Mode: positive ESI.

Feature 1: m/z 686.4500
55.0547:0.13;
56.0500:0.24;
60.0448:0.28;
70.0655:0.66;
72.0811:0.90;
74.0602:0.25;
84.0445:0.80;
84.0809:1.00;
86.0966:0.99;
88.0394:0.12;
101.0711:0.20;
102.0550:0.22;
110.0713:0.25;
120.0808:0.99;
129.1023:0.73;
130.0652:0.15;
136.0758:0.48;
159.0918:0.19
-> Low-mass fragments fit 159.0918 C10H11N2+, 136.0758 C8H10NO+, 130.0652 C9H8N+, 129.1023 C6H13N2O+, 120.0808 C8H10N+, 110.0713 C5H8N3+, 102.0550 C4H8NO2+, 101.0711 C4H9N2O+, 88.0394 C3H6NO2+, 86.0966 C5H12N+, 84.0809 C5H10N+, 84.0445 C4H6NO+, 74.0602 C3H8NO+, 72.0811 C4H10N+, 70.0655 C4H8N+, 60.0448 C2H6NO+, 56.0500 C3H6N+, 55.0547 C4H7+. No formula scored well. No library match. Observed at 4.1 min.

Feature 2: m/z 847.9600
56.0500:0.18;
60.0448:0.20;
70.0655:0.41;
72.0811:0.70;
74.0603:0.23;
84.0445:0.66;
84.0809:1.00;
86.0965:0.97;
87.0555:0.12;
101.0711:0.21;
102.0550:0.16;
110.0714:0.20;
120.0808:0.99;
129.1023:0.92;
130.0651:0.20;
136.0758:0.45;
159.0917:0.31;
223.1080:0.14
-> Low-mass fragments fit 159.0917 C10H11N2+, 136.0758 C8H10NO+, 130.0651 C9H8N+, 129.1023 C6H13N2O+, 120.0808 C8H10N+, 110.0714 C5H8N3+, 102.0550 C4H8NO2+, 101.0711 C4H9N2O+, 87.0555 C3H7N2O+, 86.0965 C5H12N+, 84.0809 C5H10N+, 84.0445 C4H6NO+, 74.0603 C3H8NO+, 72.0811 C4H10N+, 70.0655 C4H8N+, 60.0448 C2H6NO+, 56.0500 C3H6N+. No formula scored well. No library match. Observed at 4.1 min.

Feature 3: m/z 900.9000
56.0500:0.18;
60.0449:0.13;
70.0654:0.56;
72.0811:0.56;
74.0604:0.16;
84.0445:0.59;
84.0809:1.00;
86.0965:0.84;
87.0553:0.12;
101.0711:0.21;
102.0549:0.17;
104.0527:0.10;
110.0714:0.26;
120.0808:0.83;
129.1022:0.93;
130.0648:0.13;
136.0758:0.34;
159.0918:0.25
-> Low-mass fragments fit 159.0918 C10H11N2+, 136.0758 C8H10NO+, 130.0648 C9H8N+, 129.1022 C6H13N2O+, 120.0808 C8H10N+, 110.0714 C5H8N3+, 102.0549 C4H8NO2+, 101.0711 C4H9N2O+, 87.0553 C3H7N2O+, 86.0965 C5H12N+, 84.0809 C5H10N+, 84.0445 C4H6NO+, 74.0604 C3H8NO+, 72.0811 C4H10N+, 70.0654 C4H8N+, 60.0449 C2H6NO+, 56.0500 C3H6N+. No formula scored well. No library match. Observed at 4.3 min.

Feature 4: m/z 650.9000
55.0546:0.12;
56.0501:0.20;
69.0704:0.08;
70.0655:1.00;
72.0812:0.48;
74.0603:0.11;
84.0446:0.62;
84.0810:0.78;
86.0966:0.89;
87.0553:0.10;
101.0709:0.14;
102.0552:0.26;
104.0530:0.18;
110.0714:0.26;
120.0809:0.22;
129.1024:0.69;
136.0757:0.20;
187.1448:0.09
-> Low-mass fragments fit 136.0757 C8H10NO+, 129.1024 C6H13N2O+, 120.0809 C8H10N+, 110.0714 C5H8N3+, 102.0552 C4H8NO2+, 101.0709 C4H9N2O+, 87.0553 C3H7N2O+, 86.0966 C5H12N+, 84.0810 C5H10N+, 84.0446 C4H6NO+, 74.0603 C3H8NO+, 72.0812 C4H10N+, 70.0655 C4H8N+, 69.0704 C5H9+, 56.0501 C3H6N+, 55.0546 C4H7+. No formula scored well. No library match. Observed at 4.4 min.

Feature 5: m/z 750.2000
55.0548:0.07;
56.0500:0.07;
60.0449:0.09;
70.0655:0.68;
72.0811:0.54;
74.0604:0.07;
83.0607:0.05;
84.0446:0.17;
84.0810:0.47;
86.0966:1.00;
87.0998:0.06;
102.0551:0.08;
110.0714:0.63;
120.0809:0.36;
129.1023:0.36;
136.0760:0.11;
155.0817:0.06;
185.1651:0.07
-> Low-mass fragments fit 155.0817 C7H11N2O2+, 136.0760 C8H10NO+, 129.1023 C6H13N2O+, 120.0809 C8H10N+, 110.0714 C5H8N3+, 102.0551 C4H8NO2+, 86.0966 C5H12N+, 84.0810 C5H10N+, 84.0446 C4H6NO+, 74.0604 C3H8NO+, 72.0811 C4H10N+, 70.0655 C4H8N+, 60.0449 C2H6NO+, 56.0500 C3H6N+, 55.0548 C4H7+. Candidate ion formulas, none certain: C20H40N5O25+ (95% of fragment height). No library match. Observed at 4.5 min.

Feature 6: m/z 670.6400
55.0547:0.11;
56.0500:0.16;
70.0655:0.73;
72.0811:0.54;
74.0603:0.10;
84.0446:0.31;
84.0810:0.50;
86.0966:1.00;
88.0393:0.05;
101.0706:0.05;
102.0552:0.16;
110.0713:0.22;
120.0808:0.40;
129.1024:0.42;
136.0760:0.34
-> Low-mass fragments fit 136.0760 C8H10NO+, 129.1024 C6H13N2O+, 120.0808 C8H10N+, 110.0713 C5H8N3+, 102.0552 C4H8NO2+, 101.0706 C4H9N2O+, 86.0966 C5H12N+, 84.0810 C5H10N+, 84.0446 C4H6NO+, 74.0603 C3H8NO+, 72.0811 C4H10N+, 70.0655 C4H8N+, 56.0500 C3H6N+, 55.0547 C4H7+. No formula scored well. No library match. Observed at 4.5 min.

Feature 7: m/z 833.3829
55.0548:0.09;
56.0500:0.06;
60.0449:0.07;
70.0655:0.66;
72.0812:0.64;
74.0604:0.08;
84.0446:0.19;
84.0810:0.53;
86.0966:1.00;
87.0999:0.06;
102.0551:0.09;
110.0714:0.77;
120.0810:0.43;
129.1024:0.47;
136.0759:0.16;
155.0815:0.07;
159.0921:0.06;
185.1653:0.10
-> Low-mass fragments fit 159.0921 C10H11N2+, 155.0815 C7H11N2O2+, 136.0759 C8H10NO+, 129.1024 C6H13N2O+, 120.0810 C8H10N+, 110.0714 C5H8N3+, 102.0551 C4H8NO2+, 86.0966 C5H12N+, 84.0810 C5H10N+, 84.0446 C4H6NO+, 74.0604 C3H8NO+, 72.0812 C4H10N+, 70.0655 C4H8N+, 60.0449 C2H6NO+, 56.0500 C3H6N+, 55.0548 C4H7+. No formula scored well. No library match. Observed at 4.5 min.

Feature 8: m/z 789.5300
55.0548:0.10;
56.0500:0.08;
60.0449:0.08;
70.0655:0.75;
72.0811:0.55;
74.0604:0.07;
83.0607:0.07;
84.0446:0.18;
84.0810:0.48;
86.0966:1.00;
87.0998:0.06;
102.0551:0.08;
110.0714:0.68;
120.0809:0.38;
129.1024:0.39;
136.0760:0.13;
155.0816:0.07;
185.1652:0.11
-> Low-mass fragments fit 155.0816 C7H11N2O2+, 136.0760 C8H10NO+, 129.1024 C6H13N2O+, 120.0809 C8H10N+, 110.0714 C5H8N3+, 102.0551 C4H8NO2+, 86.0966 C5H12N+, 84.0810 C5H10N+, 84.0446 C4H6NO+, 83.0607 C4H7N2+, 74.0604 C3H8NO+, 72.0811 C4H10N+, 70.0655 C4H8N+, 60.0449 C2H6NO+, 56.0500 C3H6N+, 55.0548 C4H7+. No formula scored well. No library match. Observed at 4.5 min.

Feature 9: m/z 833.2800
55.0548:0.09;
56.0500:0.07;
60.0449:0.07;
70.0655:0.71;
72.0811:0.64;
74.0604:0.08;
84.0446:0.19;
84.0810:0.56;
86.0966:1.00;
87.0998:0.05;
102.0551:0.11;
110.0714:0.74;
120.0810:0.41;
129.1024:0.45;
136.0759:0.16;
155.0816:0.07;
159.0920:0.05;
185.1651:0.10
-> Low-mass fragments fit 159.0920 C10H11N2+, 155.0816 C7H11N2O2+, 136.0759 C8H10NO+, 129.1024 C6H13N2O+, 120.0810 C8H10N+, 110.0714 C5H8N3+, 102.0551 C4H8NO2+, 86.0966 C5H12N+, 84.0810 C5H10N+, 84.0446 C4H6NO+, 74.0604 C3H8NO+, 72.0811 C4H10N+, 70.0655 C4H8N+, 60.0449 C2H6NO+, 56.0500 C3H6N+, 55.0548 C4H7+. No formula scored well. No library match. Observed at 4.5 min.

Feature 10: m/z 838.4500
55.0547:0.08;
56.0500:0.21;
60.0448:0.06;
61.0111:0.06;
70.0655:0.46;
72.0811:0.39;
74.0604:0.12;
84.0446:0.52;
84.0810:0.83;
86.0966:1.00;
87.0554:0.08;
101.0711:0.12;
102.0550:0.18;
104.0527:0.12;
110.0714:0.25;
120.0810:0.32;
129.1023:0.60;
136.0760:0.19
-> Low-mass fragments fit 136.0760 C8H10NO+, 129.1023 C6H13N2O+, 120.0810 C8H10N+, 110.0714 C5H8N3+, 102.0550 C4H8NO2+, 101.0711 C4H9N2O+, 87.0554 C3H7N2O+, 86.0966 C5H12N+, 84.0810 C5H10N+, 84.0446 C4H6NO+, 74.0604 C3H8NO+, 72.0811 C4H10N+, 70.0655 C4H8N+, 60.0448 C2H6NO+, 56.0500 C3H6N+, 55.0547 C4H7+. No formula scored well. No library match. Observed at 4.6 min.

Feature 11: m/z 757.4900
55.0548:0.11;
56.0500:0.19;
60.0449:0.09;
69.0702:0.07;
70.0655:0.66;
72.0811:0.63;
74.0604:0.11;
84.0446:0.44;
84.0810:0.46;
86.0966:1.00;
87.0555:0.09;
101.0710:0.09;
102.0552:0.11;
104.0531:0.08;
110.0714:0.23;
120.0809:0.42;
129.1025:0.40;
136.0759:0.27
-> Low-mass fragments fit 136.0759 C8H10NO+, 129.1025 C6H13N2O+, 120.0809 C8H10N+, 110.0714 C5H8N3+, 102.0552 C4H8NO2+, 101.0710 C4H9N2O+, 87.0555 C3H7N2O+, 86.0966 C5H12N+, 84.0810 C5H10N+, 84.0446 C4H6NO+, 74.0604 C3H8NO+, 72.0811 C4H10N+, 70.0655 C4H8N+, 69.0702 C5H9+, 60.0449 C2H6NO+, 56.0500 C3H6N+, 55.0548 C4H7+. No formula scored well. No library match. Observed at 4.8 min.

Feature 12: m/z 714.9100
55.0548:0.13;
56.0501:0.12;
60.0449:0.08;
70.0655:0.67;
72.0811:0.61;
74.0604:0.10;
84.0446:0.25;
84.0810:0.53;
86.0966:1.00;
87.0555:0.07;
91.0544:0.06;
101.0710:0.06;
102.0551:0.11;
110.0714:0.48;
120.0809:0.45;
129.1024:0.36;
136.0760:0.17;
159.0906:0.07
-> Low-mass fragments fit 136.0760 C8H10NO+, 129.1024 C6H13N2O+, 120.0809 C8H10N+, 110.0714 C5H8N3+, 102.0551 C4H8NO2+, 101.0710 C4H9N2O+, 91.0544 C7H7+, 87.0555 C3H7N2O+, 86.0966 C5H12N+, 84.0810 C5H10N+, 84.0446 C4H6NO+, 74.0604 C3H8NO+, 72.0811 C4H10N+, 70.0655 C4H8N+, 60.0449 C2H6NO+, 56.0501 C3H6N+, 55.0548 C4H7+. No formula scored well. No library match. Observed at 4.8 min.

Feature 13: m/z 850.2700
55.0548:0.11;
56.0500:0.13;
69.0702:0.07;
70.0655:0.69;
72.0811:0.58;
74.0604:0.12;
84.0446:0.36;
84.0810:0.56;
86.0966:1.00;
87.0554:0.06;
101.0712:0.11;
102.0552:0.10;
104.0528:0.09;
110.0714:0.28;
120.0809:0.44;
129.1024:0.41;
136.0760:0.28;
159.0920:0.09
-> Low-mass fragments fit 159.0920 C10H11N2+, 136.0760 C8H10NO+, 129.1024 C6H13N2O+, 120.0809 C8H10N+, 110.0714 C5H8N3+, 102.0552 C4H8NO2+, 101.0712 C4H9N2O+, 87.0554 C3H7N2O+, 86.0966 C5H12N+, 84.0810 C5H10N+, 84.0446 C4H6NO+, 74.0604 C3H8NO+, 72.0811 C4H10N+, 70.0655 C4H8N+, 69.0702 C5H9+, 56.0500 C3H6N+, 55.0548 C4H7+. No formula scored well. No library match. Observed at 4.8 min.

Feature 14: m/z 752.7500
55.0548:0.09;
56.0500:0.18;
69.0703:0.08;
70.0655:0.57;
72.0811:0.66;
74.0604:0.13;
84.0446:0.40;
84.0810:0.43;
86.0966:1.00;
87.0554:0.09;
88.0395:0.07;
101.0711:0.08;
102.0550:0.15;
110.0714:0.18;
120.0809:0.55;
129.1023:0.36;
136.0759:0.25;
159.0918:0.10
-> Candidate ion formulas, none certain: C48H98NO4+ (77% of fragment height). If C48H98NO4+: fragments: 69.0703 C5H9+, 55.0548 C4H7+. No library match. Observed at 5.1 min.

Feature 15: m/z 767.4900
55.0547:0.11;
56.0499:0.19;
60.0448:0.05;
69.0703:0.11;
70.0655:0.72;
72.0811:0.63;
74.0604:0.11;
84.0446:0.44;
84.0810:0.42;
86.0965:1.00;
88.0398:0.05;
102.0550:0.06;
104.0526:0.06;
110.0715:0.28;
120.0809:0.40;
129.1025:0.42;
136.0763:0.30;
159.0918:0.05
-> Low-mass fragments fit 136.0763 C8H10NO+, 129.1025 C6H13N2O+, 120.0809 C8H10N+, 110.0715 C5H8N3+, 102.0550 C4H8NO2+, 88.0398 C3H6NO2+, 86.0965 C5H12N+, 84.0810 C5H10N+, 84.0446 C4H6NO+, 74.0604 C3H8NO+, 72.0811 C4H10N+, 70.0655 C4H8N+, 69.0703 C5H9+, 60.0448 C2H6NO+, 56.0499 C3H6N+, 55.0547 C4H7+. No formula scored well. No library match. Observed at 5.5 min.

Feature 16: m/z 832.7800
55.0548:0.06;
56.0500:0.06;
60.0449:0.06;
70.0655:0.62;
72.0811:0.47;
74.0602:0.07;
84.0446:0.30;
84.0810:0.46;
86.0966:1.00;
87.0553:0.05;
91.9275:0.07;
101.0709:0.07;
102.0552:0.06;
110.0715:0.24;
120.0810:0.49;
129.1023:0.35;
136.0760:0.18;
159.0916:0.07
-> Low-mass fragments fit 159.0916 C10H11N2+, 136.0760 C8H10NO+, 129.1023 C6H13N2O+, 120.0810 C8H10N+, 110.0715 C5H8N3+, 102.0552 C4H8NO2+, 101.0709 C4H9N2O+, 87.0553 C3H7N2O+, 86.0966 C5H12N+, 84.0810 C5H10N+, 84.0446 C4H6NO+, 74.0602 C3H8NO+, 72.0811 C4H10N+, 70.0655 C4H8N+, 60.0449 C2H6NO+, 56.0500 C3H6N+, 55.0548 C4H7+. No formula scored well. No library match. Observed at 5.7 min.

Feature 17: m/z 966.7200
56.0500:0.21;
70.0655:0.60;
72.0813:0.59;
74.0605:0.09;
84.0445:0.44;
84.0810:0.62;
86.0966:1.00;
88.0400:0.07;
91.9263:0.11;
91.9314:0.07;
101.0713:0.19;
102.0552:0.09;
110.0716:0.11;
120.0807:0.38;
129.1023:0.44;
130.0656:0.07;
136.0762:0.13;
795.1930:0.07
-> Low-mass fragments fit 136.0762 C8H10NO+, 130.0656 C9H8N+, 129.1023 C6H13N2O+, 120.0807 C8H10N+, 110.0716 C5H8N3+, 102.0552 C4H8NO2+, 101.0713 C4H9N2O+, 88.0400 C3H6NO2+, 86.0966 C5H12N+, 84.0810 C5H10N+, 84.0445 C4H6NO+, 74.0605 C3H8NO+, 72.0813 C4H10N+, 70.0655 C4H8N+, 56.0500 C3H6N+. No formula scored well. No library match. Observed at 5.9 min.

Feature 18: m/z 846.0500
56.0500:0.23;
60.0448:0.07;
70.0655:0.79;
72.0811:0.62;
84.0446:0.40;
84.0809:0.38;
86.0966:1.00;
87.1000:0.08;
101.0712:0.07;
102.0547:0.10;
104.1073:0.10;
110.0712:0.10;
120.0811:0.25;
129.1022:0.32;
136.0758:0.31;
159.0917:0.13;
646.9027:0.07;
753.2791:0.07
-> Low-mass fragments fit 159.0917 C10H11N2+, 136.0758 C8H10NO+, 129.1022 C6H13N2O+, 120.0811 C8H10N+, 110.0712 C5H8N3+, 104.1073 C5H14NO+, 102.0547 C4H8NO2+, 101.0712 C4H9N2O+, 86.0966 C5H12N+, 84.0809 C5H10N+, 84.0446 C4H6NO+, 72.0811 C4H10N+, 70.0655 C4H8N+, 60.0448 C2H6NO+, 56.0500 C3H6N+. No formula scored well. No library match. Observed at 6.1 min.

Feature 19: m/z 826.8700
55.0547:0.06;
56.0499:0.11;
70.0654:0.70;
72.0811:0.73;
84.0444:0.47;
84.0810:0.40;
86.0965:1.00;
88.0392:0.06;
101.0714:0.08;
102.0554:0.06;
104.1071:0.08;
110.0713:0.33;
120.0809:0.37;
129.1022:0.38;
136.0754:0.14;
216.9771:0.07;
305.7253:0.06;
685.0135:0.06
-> Low-mass fragments fit 129.1022 C6H13N2O+, 120.0809 C8H10N+, 110.0713 C5H8N3+, 104.1071 C5H14NO+, 102.0554 C4H8NO2+, 101.0714 C4H9N2O+, 88.0392 C3H6NO2+, 86.0965 C5H12N+, 84.0810 C5H10N+, 84.0444 C4H6NO+, 72.0811 C4H10N+, 70.0654 C4H8N+, 56.0499 C3H6N+, 55.0547 C4H7+. No formula scored well. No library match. Observed at 6.2 min.

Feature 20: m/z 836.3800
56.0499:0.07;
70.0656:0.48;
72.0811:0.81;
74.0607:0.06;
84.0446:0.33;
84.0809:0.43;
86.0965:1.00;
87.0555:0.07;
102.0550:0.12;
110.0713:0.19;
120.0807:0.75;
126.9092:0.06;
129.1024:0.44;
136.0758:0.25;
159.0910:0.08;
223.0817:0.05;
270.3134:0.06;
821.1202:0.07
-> Low-mass fragments fit 136.0758 C8H10NO+, 129.1024 C6H13N2O+, 120.0807 C8H10N+, 110.0713 C5H8N3+, 102.0550 C4H8NO2+, 87.0555 C3H7N2O+, 86.0965 C5H12N+, 84.0809 C5H10N+, 84.0446 C4H6NO+, 74.0607 C3H8NO+, 72.0811 C4H10N+, 70.0656 C4H8N+, 56.0499 C3H6N+. No formula scored well. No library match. Observed at 6.4 min.

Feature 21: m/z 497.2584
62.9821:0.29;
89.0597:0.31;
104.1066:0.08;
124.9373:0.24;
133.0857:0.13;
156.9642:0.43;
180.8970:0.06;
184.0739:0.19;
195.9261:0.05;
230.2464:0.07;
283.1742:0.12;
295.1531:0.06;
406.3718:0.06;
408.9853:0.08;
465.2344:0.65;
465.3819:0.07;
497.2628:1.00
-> Low-mass fragments fit 104.1066 C5H14NO+, 89.0597 C4H9O2+. No formula scored well. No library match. Observed at 8.0 min.

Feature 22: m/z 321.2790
67.0546:0.54 <C5H7+>;
69.0701:0.14 <C5H9+>;
81.0701:0.92 <C6H9+>;
83.0857:0.15 <C6H11+>;
93.0700:0.12 <C7H9+>;
95.0856:1.00 <C7H11+>;
107.0855:0.19 <C8H11+>;
109.1013:0.44 <C8H13+>;
121.1012:0.17 <C9H13+>;
123.1168:0.24 <C9H15+>;
135.1167:0.15 <C10H15+>;
137.1323:0.13 <C10H17+>;
151.1483:0.12 <C11H19+>;
165.1641:0.11 <C12H21+>;
173.1327:0.13 <C13H17+>;
184.8889:0.24;
289.2528:0.12 <C20H33O+ (CH4O lost)>;
321.2783:0.35 <C21H37O2+ (precursor)>
-> A weak lead: FA 20:2;O methyl ester, C21H38O3, [M+H-H2O]+. Observed at 8.8 min.

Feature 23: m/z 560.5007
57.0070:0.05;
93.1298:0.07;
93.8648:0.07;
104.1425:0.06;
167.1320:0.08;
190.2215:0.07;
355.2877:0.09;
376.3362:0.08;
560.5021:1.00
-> Best ion formula, uncertain: C34H67NNaO3+. Another ion of the same compound would help confirm this. Observed at 10.7 min.

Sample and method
Sample origin: Mus musculus
Acquired on: Q Exactive
Method: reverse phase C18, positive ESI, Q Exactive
Material: ileum
Extract: methanol-water (1:1)
Title: ABX 3D Mouse Plates 1-16
Accession: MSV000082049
